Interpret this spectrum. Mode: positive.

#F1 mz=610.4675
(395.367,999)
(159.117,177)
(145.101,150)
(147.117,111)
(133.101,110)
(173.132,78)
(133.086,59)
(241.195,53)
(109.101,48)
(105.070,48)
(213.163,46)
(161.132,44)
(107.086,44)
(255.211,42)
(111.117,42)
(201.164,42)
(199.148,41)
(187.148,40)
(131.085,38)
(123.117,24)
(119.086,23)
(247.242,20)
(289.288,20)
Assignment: Fragments with one fitting formula: 173.132 C13H17+, 159.117 C12H15+, 147.117 C11H15+, 145.101 C11H13+, 133.101 C10H13+. No confident formula. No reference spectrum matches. It comes off at 6.3 min.

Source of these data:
Listed for the study as a whole: Homo sapiens, Felis catus
MS platform: qExactive
Sample: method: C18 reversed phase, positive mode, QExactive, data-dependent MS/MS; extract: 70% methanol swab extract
Title: Fermentation Festival Samples GNPS
Accession: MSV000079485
